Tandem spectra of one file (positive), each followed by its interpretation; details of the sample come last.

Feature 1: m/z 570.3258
    179.1063   27 <C11H15O2+>
    149.0959   16 <C10H13O+>
    135.0802   72 <C9H11O+>
    133.0857   12 <C6H13O3+>
    133.0645   15 <C9H9O+>
    131.0701   24 <C6H11O3+>
    121.0646   14 <C8H9O+>
    109.0647   7 <C7H9O+>
    89.0596   31 <C4H9O2+>
    87.0440   100 <C4H7O2+>
Annotation: Ion formula probably C29H48NO10+. Retention 18.2 min.

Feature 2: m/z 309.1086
    309.1093   46 <precursor>
    291.1382   24
    277.1770   50
    253.1429   22 <C14H21O4+ loss of HKO>
    249.1270   25
    221.1170   100 <C13H17O3+ loss of CH5KO2>
    175.1115   24 <C12H15O+>
    115.0388   74 <C5H7O3+>
    85.0283   88 <C4H5O2+>
    59.0493   22 <C3H7O+>
Annotation: Ion formula probably C14H22KO5+. This ion alone may not settle the call. Retention 18.0 min.

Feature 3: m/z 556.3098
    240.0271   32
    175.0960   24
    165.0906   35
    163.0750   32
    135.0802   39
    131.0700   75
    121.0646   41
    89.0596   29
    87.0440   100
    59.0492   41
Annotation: Candidate ion formulas, none certain: C28H46NO10+ (97% of fragment height). Under C28H46NO10+: assigned ions: 175.0960 C8H15O4+, 165.0906 C10H13O2+, 163.0750 C10H11O2+, 135.0802 C9H11O+, 131.0700 C6H11O3+, 121.0646 C8H9O+, 89.0596 C4H9O2+, 87.0440 C4H7O2+, 59.0492 C3H7O+. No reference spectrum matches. Retention 17.9 min.

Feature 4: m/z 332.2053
    315.1789   6 <C16H27O6+ loss of NH3>
    209.1170   11
    177.1123   3
    165.0908   55 <C10H13O2+ from *CCOCCOc1ccccc1>
    147.0803   8 <C10H11O+>
    139.0757   5 <C8H11O2+ from *OCCOc1ccccc1>
    133.0857   34 <C6H13O3+ from *CCOCCOCCO>
    121.0646   100 <C8H9O+ from *CCOc1ccccc1>
    93.0698   5 <C7H9+>
    89.0596   65 <C4H9O2+ from *CCOCCO>
Annotation: Likely 2-[2-[2-[2-(2-phenoxyethoxy)ethoxy]ethoxy]ethoxy]ethanol, OCCOCCOCCOCCOCCOc1ccccc1 (C16H26O6, [M+NH4]+). Retention 18.3 min.
Candidates for C16H26O6 [M+NH4]+, with the chance of each: 2-[2-[2-[2-(2-phenoxyethoxy)ethoxy]ethoxy]ethoxy]ethanol, OCCOCCOCCOCCOCCOc1ccccc1 (0.75); not listed (0.25)

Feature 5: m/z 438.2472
    179.1063   14 <C11H15O2+>
    177.0907   10 <C11H13O2+>
    153.0907   10 <C9H13O2+>
    149.0959   30 <C10H13O+>
    135.0802   64 <C9H11O+>
    133.0646   31 <C9H9O+>
    121.0646   10 <C8H9O+>
    109.0647   12 <C7H9O+>
    89.0596   17 <C4H9O2+>
    87.0440   100 <C4H7O2+>
Annotation: Ion formula probably C23H36NO7+. Retention 18.3 min.

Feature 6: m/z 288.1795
    271.1695   5
    271.1528   14 <C14H23O5+ loss of NH3>
    270.1567   10
    209.1167   9 <C12H17O3+ from *CCOCCOCCOc1ccccc1>
    165.0907   52
    147.0801   7 <C10H11O+>
    133.0858   28 <C6H13O3+ from *CCOCCOCCO>
    121.0646   100 <C8H9O+ from *CCOc1ccccc1>
    93.0698   10 <C7H9+>
    89.0595   63 <C4H9O2+ from *CCOCCO>
Annotation: Likely 2-[2-[2-(2-phenoxyethoxy)ethoxy]ethoxy]ethanol, OCCOCCOCCOCCOc1ccccc1 (C14H22O5, [M+NH4]+). Retention 18.2 min.
Candidates for C14H22O5 [M+NH4]+, with the chance of each: 2-[2-[2-(2-phenoxyethoxy)ethoxy]ethoxy]ethanol, OCCOCCOCCOCCOc1ccccc1 (0.74); not listed (0.26)

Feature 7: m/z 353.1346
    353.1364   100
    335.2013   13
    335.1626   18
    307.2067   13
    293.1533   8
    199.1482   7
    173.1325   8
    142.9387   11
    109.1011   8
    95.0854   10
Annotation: Ion formula probably C16H26KO6+. This ion alone may not settle the call. Retention 18.1 min.

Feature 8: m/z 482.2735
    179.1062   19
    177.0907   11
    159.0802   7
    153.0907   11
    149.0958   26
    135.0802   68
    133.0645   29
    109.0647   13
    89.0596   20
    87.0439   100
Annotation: Candidate ion formulas, none certain: C25H40NO8+ (100% of fragment height). Under C25H40NO8+: peaks explained: 179.1062 C11H15O2+, 177.0907 C11H13O2+, 159.0802 C11H11O+, 153.0907 C9H13O2+, 149.0958 C10H13O+, 135.0802 C9H11O+, 133.0645 C9H9O+, 109.0647 C7H9O+, 89.0596 C4H9O2+, 87.0439 C4H7O2+. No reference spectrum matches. Retention 18.2 min.

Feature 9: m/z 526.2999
    179.1063   28 <C11H15O2+>
    177.0907   13 <C11H13O2+>
    149.0958   24 <C10H13O+>
    135.0802   82 <C9H11O+>
    133.0857   10 <C6H13O3+>
    133.0646   23 <C9H9O+>
    131.0701   17 <C6H11O3+>
    109.0646   10 <C7H9O+>
    89.0596   33 <C4H9O2+>
    87.0440   100 <C4H7O2+>
Annotation: Ion formula probably C27H44NO9+. Retention 18.2 min.

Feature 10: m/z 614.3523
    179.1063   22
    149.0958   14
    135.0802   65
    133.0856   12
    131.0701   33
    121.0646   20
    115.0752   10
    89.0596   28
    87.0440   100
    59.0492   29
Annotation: Candidate ion formulas, none certain: C31H52NO11+ (97% of fragment height). If right, neutral C31H48O11, [M+NH4]+. Under C31H52NO11+: fragments: 179.1063 C11H15O2+, 149.0958 C10H13O+, 135.0802 C9H11O+, 133.0856 C6H13O3+, 131.0701 C6H11O3+, 121.0646 C8H9O+, 115.0752 C6H11O2+, 89.0596 C4H9O2+, 87.0440 C4H7O2+, 59.0492 C3H7O+. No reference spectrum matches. Retention 18.2 min.

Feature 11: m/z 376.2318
    358.2086   12
    240.0270   73
    209.1168   16
    177.1120   6 <C8H17O4+>
    165.0907   60 <C10H13O2+>
    147.0802   8 <C10H11O+>
    133.0857   40 <C6H13O3+>
    121.0645   100 <C8H9O+>
    93.0697   8 <C7H9+>
    89.0596   74 <C4H9O2+>
Annotation: Tentatively OCCOCCOCCOCCOCCOCCOc1ccccc1 or a related isomer (C18H30O7, [M+NH4]+). Likely class: Phenol ethers. Retention 18.2 min.
Candidates for C18H30O7 [M+NH4]+, with the chance of each: OCCOCCOCCOCCOCCOCCOc1ccccc1 (0.41); not listed (0.59)

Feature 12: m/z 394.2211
    179.1062   9 <C11H15O2+>
    159.0802   7 <C11H11O+>
    153.0907   12 <C9H13O2+>
    151.0751   11 <C9H11O2+>
    149.0959   20 <C10H13O+>
    135.0802   51 <C9H11O+>
    133.0645   30 <C9H9O+>
    121.0646   13 <C8H9O+>
    109.0647   8 <C7H9O+>
    87.0439   100 <C4H7O2+>
Annotation: Ion formula probably C21H32NO6+. Retention 18.3 min.

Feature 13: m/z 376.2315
    240.0271   100
    209.1170   10
    177.1119   6 <C8H17O4+>
    165.0907   42 <C10H13O2+>
    147.0802   9 <C10H11O+>
    133.0856   35 <C6H13O3+>
    121.0646   77 <C8H9O+>
    98.9839   6
    89.0595   59 <C4H9O2+>
    87.0438   5 <C4H7O2+>
Annotation: Composition C18H34NO7+; not identified further. Retention 17.4 min.

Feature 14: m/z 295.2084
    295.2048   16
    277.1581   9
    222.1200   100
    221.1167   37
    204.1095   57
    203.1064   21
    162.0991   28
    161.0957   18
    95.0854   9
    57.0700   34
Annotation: Small ions: 95.0854 C7H11+, 57.0700 C4H9+. Formula: undetermined. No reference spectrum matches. Retention 18.5 min.

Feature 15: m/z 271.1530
    271.1509   14 <precursor>
    253.1584   3
    211.1478   3
    165.0908   22 <C10H13O2+ from *CCOCCOc1ccccc1>
    147.0801   5 <C10H11O+>
    133.0857   11 <C6H13O3+ from *CCOCCOCCO>
    121.0646   100 <C8H9O+ from *CCOc1ccccc1>
    93.0697   10 <C7H9+>
    91.0542   2
    89.0596   47 <C4H9O2+ from *CCOCCO>
Annotation: Likely 2-[2-[2-(2-phenoxyethoxy)ethoxy]ethoxy]ethanol, OCCOCCOCCOCCOc1ccccc1 (C14H22O5, [M+H]+). Likely class: Phenol ethers. Retention 18.0 min.
Candidates for C14H22O5 [M+H]+, with the chance of each: 2-[2-[2-(2-phenoxyethoxy)ethoxy]ethoxy]ethanol, OCCOCCOCCOCCOc1ccccc1 (0.76); not listed (0.24)

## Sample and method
Mass spectrometer: Q Exactive HF
Method: LC-HRMS Q Exactive HF, positive mode
Extract: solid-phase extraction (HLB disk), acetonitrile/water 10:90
Setting: river, Luxembourg monitoring
Material: river surface water
Title: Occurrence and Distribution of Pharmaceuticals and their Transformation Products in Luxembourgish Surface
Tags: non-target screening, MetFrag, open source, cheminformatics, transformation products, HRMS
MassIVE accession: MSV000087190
